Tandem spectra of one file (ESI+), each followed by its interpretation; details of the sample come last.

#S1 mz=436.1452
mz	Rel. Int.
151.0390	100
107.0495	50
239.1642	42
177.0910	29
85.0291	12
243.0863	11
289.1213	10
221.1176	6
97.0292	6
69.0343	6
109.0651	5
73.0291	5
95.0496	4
Tentative composition C17H26NO12+. Confidence 0.58. CE 27.5.
Peak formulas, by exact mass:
m/z 69.0343 C4H5O+
m/z 73.0291 C3H5O2+
m/z 85.0291 C4H5O2+
m/z 95.0496 C6H7O+
m/z 97.0292 C5H5O2+
m/z 107.0495 C7H7O+
m/z 109.0651 C7H9O+
m/z 151.0390 C8H7O3+
m/z 177.0910 C11H13O2+
m/z 221.1176 C13H17O3+
m/z 239.1642 C14H23O3+ (C3H3NO9 lost)
m/z 243.0863 C11H15O6+ (C6H11NO6 lost)

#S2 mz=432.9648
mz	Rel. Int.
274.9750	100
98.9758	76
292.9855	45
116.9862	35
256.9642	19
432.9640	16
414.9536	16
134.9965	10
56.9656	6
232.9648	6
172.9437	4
Reads as inorganic or metal-containing ion. Confidence 0.80. CE 27.5.

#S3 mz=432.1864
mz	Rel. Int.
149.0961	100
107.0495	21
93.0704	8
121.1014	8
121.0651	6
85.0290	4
[M+NH4]+ of C19H26O10; a weak lead is CC(C)c1ccc(CO)c(OC2OC(COC(=O)CC(=O)O)C(O)C(O)C2O)c1 or something close to it. Confidence 0.51. CE 27.5.
Peak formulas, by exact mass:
m/z 85.0290 C4H5O2+
m/z 93.0704 C7H9+
m/z 107.0495 C7H7O+
m/z 121.0651 C8H9O+
m/z 121.1014 C9H13+
m/z 149.0961 C10H13O+
Ranked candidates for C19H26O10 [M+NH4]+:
0.31 CC(C)c1ccc(CO)c(OC2OC(COC(=O)CC(=O)O)C(O)C(O)C2O)c1
0.06 CC(C)c1ccc(CO)cc1OC1OC(COC(=O)CC(=O)O)C(O)C(O)C1O (in silico)
0.63 something else

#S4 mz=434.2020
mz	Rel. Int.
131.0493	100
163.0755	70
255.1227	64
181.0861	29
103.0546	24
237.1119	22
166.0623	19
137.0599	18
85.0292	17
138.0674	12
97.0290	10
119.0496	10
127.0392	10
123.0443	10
[M+NH4]+ of C19H28O10; a weak lead is COc1cc(C=CCO)ccc1OC(CO)COC1OC(CO)C(O)C(O)C1O or something close to it. Confidence 0.52. CE 27.5.
Peak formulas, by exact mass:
m/z 85.0292 C4H5O2+
m/z 97.0290 C5H5O2+
m/z 103.0546 C8H7+
m/z 119.0496 C8H7O+
m/z 123.0443 C7H7O2+
m/z 127.0392 C6H7O3+
m/z 131.0493 C9H7O+
m/z 137.0599 C8H9O2+
m/z 138.0674 C8H10O2+•
m/z 163.0755 C10H11O2+
m/z 166.0623 C9H10O3+•
m/z 181.0861 C10H13O3+
m/z 237.1119 C13H17O4+ (C6H15NO6 lost)
m/z 255.1227 C13H19O5+ (C6H13NO5 lost)
Ranked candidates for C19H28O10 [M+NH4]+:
0.28 COc1cc(C=CCO)ccc1OC(CO)COC1OC(CO)C(O)C(O)C1O
0.13 COc1cc(C=CCOC(CO)COC2OC(CO)C(O)C(O)C2O)ccc1O
0.59 something else

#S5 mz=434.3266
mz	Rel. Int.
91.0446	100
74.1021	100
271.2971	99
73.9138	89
Tentative composition C26H44NO4+. Much of the strong signal is not assigned to this ion. CE 27.5.

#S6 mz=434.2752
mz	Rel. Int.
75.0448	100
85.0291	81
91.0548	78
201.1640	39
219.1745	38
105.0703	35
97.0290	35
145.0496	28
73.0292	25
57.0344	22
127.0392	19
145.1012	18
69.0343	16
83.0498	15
C21H40NO8+; most likely C21H36O8 as [M+NH4]+. No structure assigned. Confidence 0.81. CE 27.5.
Peak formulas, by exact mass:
m/z 57.0344 C3H5O+
m/z 69.0343 C4H5O+
m/z 73.0292 C3H5O2+
m/z 75.0448 C3H7O2+
m/z 83.0498 C5H7O+
m/z 85.0291 C4H5O2+
m/z 91.0548 C7H7+
m/z 97.0290 C5H5O2+
m/z 105.0703 C8H9+
m/z 127.0392 C6H7O3+
m/z 145.0496 C6H9O4+
m/z 145.1012 C11H13+
m/z 201.1640 C15H21+
m/z 219.1745 C15H23O+
Ranked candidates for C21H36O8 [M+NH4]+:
0.13 CC(C)(OC1OC(CO)C(O)C(O)C1O)C1CCC23COC(C)(CCC2O)C3C1
0.06 CC1C(=O)CC(O)C2(C)CCC(C(C)(C)OC3OC(CO)C(O)C(O)C3O)CC12
0.05 CC1C(=O)CCC2(O)CCC(C(C)(C)OC3OC(CO)C(O)C(O)C3O)CC12C
0.76 something else

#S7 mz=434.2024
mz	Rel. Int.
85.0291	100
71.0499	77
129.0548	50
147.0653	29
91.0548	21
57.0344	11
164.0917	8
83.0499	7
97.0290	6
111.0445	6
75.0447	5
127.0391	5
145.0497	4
[M+NH4]+ of C19H28O10; a weak lead is CC1OC(OC2C(OCc3ccccc3)OC(CO)C(O)C2O)C(O)C(O)C1O or something close to it. Confidence 0.52. CE 27.5.
Peak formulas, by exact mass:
m/z 57.0344 C3H5O+
m/z 71.0499 C4H7O+
m/z 75.0447 C3H7O2+
m/z 83.0499 C5H7O+
m/z 85.0291 C4H5O2+
m/z 91.0548 C7H7+
m/z 97.0290 C5H5O2+
m/z 111.0445 C6H7O2+
m/z 127.0391 C6H7O3+
m/z 129.0548 C6H9O3+
m/z 145.0497 C6H9O4+
m/z 147.0653 C6H11O4+
m/z 164.0917 C6H14NO4+
Ranked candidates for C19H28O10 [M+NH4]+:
0.15 hydrangeifolin I, CC1OC(OCC2OC(OCc3ccccc3)C(O)C(O)C2O)C(O)C(O)C1O
0.12 CC1OC(OC2C(OCc3ccccc3)OC(CO)C(O)C2O)C(O)C(O)C1O
0.73 something else

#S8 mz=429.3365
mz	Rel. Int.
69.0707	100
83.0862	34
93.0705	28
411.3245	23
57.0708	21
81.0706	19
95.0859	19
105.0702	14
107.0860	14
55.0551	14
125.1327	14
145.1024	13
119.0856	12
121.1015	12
Likely Ergosterol peroxide, CC(C)C(C)C=CC(C)C1CCC2C1(C)CCC1C23C=CC2(CC(O)CCC12C)OO3 (C28H44O3, [M+H]+). Confidence 0.73. CE 27.5.
Peak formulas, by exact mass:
m/z 55.0551 C4H7+
m/z 57.0708 C4H9+
m/z 69.0707 C5H9+
m/z 81.0706 C6H9+
m/z 83.0862 C6H11+
m/z 93.0705 C7H9+
m/z 95.0859 C7H11+
m/z 105.0702 C8H9+
m/z 107.0860 C8H11+
m/z 119.0856 C9H11+
m/z 121.1015 C9H13+
m/z 125.1327 C9H17+ (piece *C(C)C=CC(C)C(C)C)
Ranked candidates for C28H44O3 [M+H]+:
0.73 Ergosterol peroxide, CC(C)C(C)C=CC(C)C1CCC2C1(C)CCC1C23C=CC2(CC(O)CCC12C)OO3
0.05 3beta,5alpha-dihydroxyergosta-7,22-dien-6-one, CC(C)C(C)C=CC(C)C1CCC2C3=CC(=O)C4(O)CC(O)CCC4(C)C3CCC21C
0.04 CC(C)C(C)C=CC(C)C1CCC(=O)C23CC(=O)C4CC(O)CCC4(C)C2CCC13C
0.03 CC(C)CC=CC(C)C1CCC2C1(C)CCC1C23C=CC2(CC(C)(O)CCC12C)OO3
0.15 something else

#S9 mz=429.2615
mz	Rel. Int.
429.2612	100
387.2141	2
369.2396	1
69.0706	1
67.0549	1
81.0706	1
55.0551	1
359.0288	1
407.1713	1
C24H38NaO5+; most likely C24H38O5 as [M+Na]+. No structure assigned. Confidence 0.88. CE 27.5.
Peak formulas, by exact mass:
m/z 55.0551 C4H7+
m/z 67.0549 C5H7+
m/z 69.0706 C5H9+
m/z 81.0706 C6H9+
m/z 369.2396 C22H34NaO3+ (C2H4O2 lost)
m/z 387.2141 C21H32NaO5+ (C3H6 lost)
m/z 429.2612 precursor
Ranked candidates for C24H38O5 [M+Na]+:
0.08 CC(=O)OCCC(CCC1(C)C(C)CCC2(C)C(C=O)=CCCC21)COC(C)=O (in silico)
0.05 CC(=O)OCCC(C)CCC1=C(C)C(=O)CC2C1(C)CCC(OC(C)=O)C2(C)C
0.05 COC(=O)C1(C)CC(=O)C=C2C1CCC(C)C2(C)CCCC(C)CCOC(C)=O (in silico)
0.04 Alfaprostol, COC(=O)CCCC=CCC1C(O)CC(O)C1C#CC(O)CCC1CCCCC1
0.78 something else

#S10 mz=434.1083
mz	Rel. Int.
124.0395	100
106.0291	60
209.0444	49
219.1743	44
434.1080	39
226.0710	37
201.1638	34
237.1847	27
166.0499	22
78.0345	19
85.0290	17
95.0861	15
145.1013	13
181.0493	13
By mass alone: 145.1013 C11H13+, 124.0395 C6H6NO2+, 95.0861 C7H11+, 85.0290 C4H5O2+. No confident formula. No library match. CE 27.5.

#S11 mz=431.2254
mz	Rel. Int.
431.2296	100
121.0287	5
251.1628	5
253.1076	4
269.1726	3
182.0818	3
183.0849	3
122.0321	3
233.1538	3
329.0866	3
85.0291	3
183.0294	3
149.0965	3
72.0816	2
Precursor loses C6H10O5 to 269.1726, C6H12O6 to 251.1628. By mass alone: 149.0965 C10H13O+. No confident formula. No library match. CE 27.5.

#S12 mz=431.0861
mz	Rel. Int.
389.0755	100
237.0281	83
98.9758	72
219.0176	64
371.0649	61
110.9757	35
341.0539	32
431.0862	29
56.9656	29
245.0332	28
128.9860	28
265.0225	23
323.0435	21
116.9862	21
Probably not a sample metabolite as such: calcium adduct ion, CaC16H23O11+. Confidence 0.85. CE 27.5.

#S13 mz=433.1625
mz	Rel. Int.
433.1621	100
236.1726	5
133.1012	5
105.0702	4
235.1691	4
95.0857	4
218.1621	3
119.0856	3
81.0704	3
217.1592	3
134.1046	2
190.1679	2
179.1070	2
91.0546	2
By mass alone: 133.1012 C10H13+, 119.0856 C9H11+, 105.0702 C8H9+, 95.0857 C7H11+, 91.0546 C7H7+, 81.0704 C6H9+. No confident formula. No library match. CE 27.5.

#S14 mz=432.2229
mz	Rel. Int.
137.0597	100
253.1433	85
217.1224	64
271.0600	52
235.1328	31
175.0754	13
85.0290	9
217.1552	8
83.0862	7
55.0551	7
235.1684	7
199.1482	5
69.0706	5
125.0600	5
Tentative composition C20H34NO9+. Confidence 0.81. CE 27.5.
Peak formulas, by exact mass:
m/z 55.0551 C4H7+
m/z 69.0706 C5H9+
m/z 83.0862 C6H11+
m/z 85.0290 C4H5O2+
m/z 125.0600 C7H9O2+
m/z 137.0597 C8H9O2+
m/z 175.0754 C11H11O2+
m/z 199.1482 C15H19+
m/z 217.1224 C14H17O2+
m/z 235.1328 C14H19O3+ (C6H15NO6 lost)
m/z 253.1433 C14H21O4+ (C6H13NO5 lost)

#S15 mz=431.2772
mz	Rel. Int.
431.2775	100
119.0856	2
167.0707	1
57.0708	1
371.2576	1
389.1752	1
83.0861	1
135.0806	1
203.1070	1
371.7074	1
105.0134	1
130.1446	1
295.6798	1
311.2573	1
Tentative composition C24H40NaO5+. Confidence 0.73. CE 27.5.
Peak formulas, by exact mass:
m/z 57.0708 C4H9+
m/z 83.0861 C6H11+
m/z 119.0856 C9H11+
m/z 135.0806 C9H11O+
m/z 167.0707 C9H11O3+
m/z 203.1070 C13H15O2+
m/z 311.2573 C19H35O3+ (C5H5NaO2 lost)
m/z 371.2576 C24H35O3+ (H5NaO2 lost)
m/z 431.2775 precursor

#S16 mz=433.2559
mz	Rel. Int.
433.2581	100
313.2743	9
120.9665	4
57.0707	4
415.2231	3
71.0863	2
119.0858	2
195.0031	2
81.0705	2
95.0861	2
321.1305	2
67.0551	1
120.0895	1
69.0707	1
Tentative composition C23H38NaO6+. Confidence 0.60. CE 27.5.
Peak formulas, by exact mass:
m/z 57.0707 C4H9+
m/z 67.0551 C5H7+
m/z 69.0707 C5H9+
m/z 71.0863 C5H11+
m/z 81.0705 C6H9+
m/z 95.0861 C7H11+
m/z 119.0858 C9H11+
m/z 313.2743 C19H37O3+ (C4HNaO3 lost)
m/z 321.1305 C15H22NaO6+ (C8H16 lost)
m/z 433.2581 precursor

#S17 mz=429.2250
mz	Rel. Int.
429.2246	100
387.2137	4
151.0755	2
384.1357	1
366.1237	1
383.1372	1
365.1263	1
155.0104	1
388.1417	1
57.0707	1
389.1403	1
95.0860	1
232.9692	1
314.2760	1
Tentative composition C23H34NaO6+. CE 27.5.

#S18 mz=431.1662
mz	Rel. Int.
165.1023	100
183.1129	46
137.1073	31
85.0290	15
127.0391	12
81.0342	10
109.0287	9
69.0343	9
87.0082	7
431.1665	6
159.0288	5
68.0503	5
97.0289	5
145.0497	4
Tentative composition C18H27N2O10+. Confidence 0.53. CE 27.5.
Peak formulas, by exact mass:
m/z 68.0503 C4H6N+
m/z 69.0343 C4H5O+
m/z 81.0342 C5H5O+
m/z 85.0290 C4H5O2+
m/z 87.0082 C3H3O3+
m/z 97.0289 C5H5O2+
m/z 109.0287 C6H5O2+
m/z 127.0391 C6H7O3+
m/z 137.1073 C8H13N2+
m/z 145.0497 C6H9O4+
m/z 159.0288 C6H7O5+
m/z 165.1023 C9H13N2O+
m/z 183.1129 C9H15N2O2+
m/z 431.1665 precursor

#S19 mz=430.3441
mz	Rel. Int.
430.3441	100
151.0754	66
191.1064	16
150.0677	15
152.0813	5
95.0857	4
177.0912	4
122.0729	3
By mass alone: 95.0857 C7H11+. Tentative formulas, best first: C24H49NO3P+, score 0.17; C26H44N3O2+, score 0.09. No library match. CE 27.5.

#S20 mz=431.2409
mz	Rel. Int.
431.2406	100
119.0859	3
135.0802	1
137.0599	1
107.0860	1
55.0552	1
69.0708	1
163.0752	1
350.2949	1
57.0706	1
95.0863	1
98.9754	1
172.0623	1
By mass alone: 137.0599 C8H9O2+, 135.0802 C9H11O+, 119.0859 C9H11+, 107.0860 C8H11+. Tentative formulas, best first: C18H40O9P+, score 0.42. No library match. CE 27.5.

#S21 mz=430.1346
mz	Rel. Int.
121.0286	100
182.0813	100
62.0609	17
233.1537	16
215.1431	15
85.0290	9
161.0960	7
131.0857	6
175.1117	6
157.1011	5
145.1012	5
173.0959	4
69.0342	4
Tentative composition C18H24NO11+. Confidence 0.81. CE 27.5.
Peak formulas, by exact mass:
m/z 62.0609 C2H8NO+
m/z 69.0342 C4H5O+
m/z 85.0290 C4H5O2+
m/z 121.0286 C7H5O2+
m/z 131.0857 C10H11+
m/z 145.1012 C11H13+
m/z 157.1011 C12H13+
m/z 161.0960 C11H13O+
m/z 173.0959 C12H13O+
m/z 175.1117 C12H15O+
m/z 182.0813 C9H12NO3+
m/z 215.1431 C15H19O+
m/z 233.1537 C15H21O2+ (C3H3NO9 lost)

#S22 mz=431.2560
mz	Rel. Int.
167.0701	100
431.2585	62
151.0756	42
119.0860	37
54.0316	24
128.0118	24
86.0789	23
By mass alone: 151.0756 C9H11O2+, 119.0860 C9H11+. No confident formula. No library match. CE 27.5.

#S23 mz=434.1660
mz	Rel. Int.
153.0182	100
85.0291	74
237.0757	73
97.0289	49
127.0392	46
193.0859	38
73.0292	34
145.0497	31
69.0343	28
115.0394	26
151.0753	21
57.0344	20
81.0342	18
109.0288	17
Tentative composition C18H28NO11+. Confidence 0.60. CE 27.5.
Peak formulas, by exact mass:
m/z 57.0344 C3H5O+
m/z 69.0343 C4H5O+
m/z 73.0292 C3H5O2+
m/z 81.0342 C5H5O+
m/z 85.0291 C4H5O2+
m/z 97.0289 C5H5O2+
m/z 109.0288 C6H5O2+
m/z 115.0394 C5H7O3+
m/z 127.0392 C6H7O3+
m/z 145.0497 C6H9O4+
m/z 151.0753 C9H11O2+
m/z 153.0182 C7H5O4+
m/z 193.0859 C11H13O3+
m/z 237.0757 C12H13O5+ (C6H15NO6 lost)

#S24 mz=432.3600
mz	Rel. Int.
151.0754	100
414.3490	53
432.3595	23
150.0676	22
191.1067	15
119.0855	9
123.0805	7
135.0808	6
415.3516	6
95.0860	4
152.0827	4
Precursor loses H2O to 414.3490. By mass alone: 151.0754 C9H11O2+, 135.0808 C9H11O+, 123.0805 C8H11O+, 119.0855 C9H11+. Tentative formulas, best first: C24H51NO3P+, score 0.17. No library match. CE 27.5.

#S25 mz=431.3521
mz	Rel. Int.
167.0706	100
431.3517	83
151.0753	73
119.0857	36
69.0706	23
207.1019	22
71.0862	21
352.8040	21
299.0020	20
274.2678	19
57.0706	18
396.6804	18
Tentative composition C28H47O3+. Confidence 0.77. CE 27.5.
Peak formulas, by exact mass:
m/z 57.0706 C4H9+
m/z 69.0706 C5H9+
m/z 71.0862 C5H11+
m/z 119.0857 C9H11+
m/z 151.0753 C9H11O2+
m/z 167.0706 C9H11O3+
m/z 207.1019 C12H15O3+
m/z 431.3517 precursor

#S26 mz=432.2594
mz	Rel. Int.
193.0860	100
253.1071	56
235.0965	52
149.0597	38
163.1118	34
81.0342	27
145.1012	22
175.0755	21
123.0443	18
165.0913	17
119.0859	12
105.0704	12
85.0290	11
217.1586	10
Tentative composition C21H38NO8+. Confidence 0.60. CE 27.5.
Peak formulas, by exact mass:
m/z 81.0342 C5H5O+
m/z 85.0290 C4H5O2+
m/z 105.0704 C8H9+
m/z 119.0859 C9H11+
m/z 123.0443 C7H7O2+
m/z 145.1012 C11H13+
m/z 149.0597 C9H9O2+
m/z 163.1118 C11H15O+
m/z 165.0913 C10H13O2+
m/z 175.0755 C11H11O2+
m/z 193.0860 C11H13O3+
m/z 217.1586 C15H21O+
m/z 235.0965 C13H15O4+ (C8H23NO4 lost)

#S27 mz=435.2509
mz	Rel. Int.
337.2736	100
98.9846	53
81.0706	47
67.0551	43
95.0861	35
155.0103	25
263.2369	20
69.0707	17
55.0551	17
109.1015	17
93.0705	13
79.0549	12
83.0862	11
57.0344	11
A weak lead: LPA 18:2, C21H39O7P, [M+H]+. Confidence 0.51. CE 27.5.
Peak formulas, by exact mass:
m/z 55.0551 C4H7+
m/z 57.0344 C3H5O+
m/z 67.0551 C5H7+
m/z 69.0707 C5H9+
m/z 79.0549 C6H7+
m/z 81.0706 C6H9+
m/z 83.0862 C6H11+
m/z 93.0705 C7H9+
m/z 95.0861 C7H11+
m/z 98.9846 H4O4P+
m/z 109.1015 C8H13+
m/z 155.0103 C3H8O5P+
m/z 263.2369 C18H31O+ (C3H9O6P lost)
m/z 337.2736 C21H37O3+ (H3PO4 lost)

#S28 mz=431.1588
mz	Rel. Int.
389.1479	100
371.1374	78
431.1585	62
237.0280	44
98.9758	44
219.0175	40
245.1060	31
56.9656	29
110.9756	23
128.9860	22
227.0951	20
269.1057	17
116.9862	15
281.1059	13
Precursor loses C2H2O to 389.1479, C2H4O2 to 371.1374, C6H10O5 to 269.1057. No confident formula. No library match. CE 27.5.

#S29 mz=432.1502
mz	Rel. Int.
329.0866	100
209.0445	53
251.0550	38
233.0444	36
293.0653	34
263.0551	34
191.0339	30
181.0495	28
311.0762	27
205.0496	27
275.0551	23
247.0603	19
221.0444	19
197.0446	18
C18H26NO11+; most likely C18H22O11 as [M+NH4]+. No structure assigned. Confidence 0.88. CE 27.5.
Peak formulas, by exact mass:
m/z 181.0495 C9H9O4+
m/z 191.0339 C10H7O4+
m/z 197.0446 C9H9O5+
m/z 205.0496 C11H9O4+
m/z 209.0445 C10H9O5+
m/z 221.0444 C11H9O5+
m/z 233.0444 C12H9O5+ (C6H17NO6 lost)
m/z 251.0550 C12H11O6+ (C6H15NO5 lost)
m/z 311.0762 C14H15O8+ (C4H11NO3 lost)
m/z 329.0866 C14H17O9+ (C4H9NO2 lost)

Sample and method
Organism listed for the study: Ardisia japonica
MS platform: Q Exactive
Project: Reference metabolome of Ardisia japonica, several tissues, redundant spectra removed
